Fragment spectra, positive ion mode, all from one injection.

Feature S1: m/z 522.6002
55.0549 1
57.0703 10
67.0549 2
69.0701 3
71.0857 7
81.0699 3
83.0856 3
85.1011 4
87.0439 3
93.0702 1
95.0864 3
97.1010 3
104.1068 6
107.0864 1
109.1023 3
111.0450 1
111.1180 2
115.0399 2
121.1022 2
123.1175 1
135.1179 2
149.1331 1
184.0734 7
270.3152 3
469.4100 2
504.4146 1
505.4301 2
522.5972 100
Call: Fragments with one fitting formula: 149.1331 C11H17+, 123.1175 C9H15+, 107.0864 C8H11+, 104.1068 C5H14NO+, 97.1010 C7H13+, 95.0864 C7H11+, 93.0702 C7H9+, 87.0439 C4H7O2+, 85.1011 C6H13+, 83.0856 C6H11+, 81.0699 C6H9+, 71.0857 C5H11+, 69.0701 C5H9+, 67.0549 C5H7+, 57.0703 C4H9+, 55.0549 C4H7+. Often a marker: 104.1068 (choline); isomers are possible. RT = 5.8 min

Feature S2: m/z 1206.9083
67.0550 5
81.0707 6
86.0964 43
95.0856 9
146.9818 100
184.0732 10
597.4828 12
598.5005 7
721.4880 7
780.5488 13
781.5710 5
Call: Tentative composition C62H128NO20+. Another ion of the same compound would help confirm this. Some main peaks are unassigned, so the spectrum may be mixed. RT = 5.8 min

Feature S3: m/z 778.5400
57.0703 6 C4H9+
67.0545 7 C5H7+
71.0857 5 C5H11+
81.0699 10 C6H9+
86.0964 47 C5H12N+
95.0854 10 C7H11+
109.1012 5 C8H13+
146.9817 100 C2H5NaO4P+
184.0733 14
575.5024 7
597.4845 23
721.4767 9 C39H71NaO8P+ (loss of C3H7N)
Call: Ion C42H78NNaO8P+, likely [M+Na]+ of C42H78NO8P; structure open. Class: Glycerophospholipids. A better scan would help confirm this. Confidence 0.80. RT = 5.8 min

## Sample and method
Organism: Homo sapiens
Mass spectrometer: Q Exactive
Preparation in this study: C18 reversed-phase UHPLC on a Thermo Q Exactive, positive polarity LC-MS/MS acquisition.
Method: C18 RP-UHPLC, positive mode, Q Exactive
Material: blood plasma
Title: ONR HumanStudy
MassIVE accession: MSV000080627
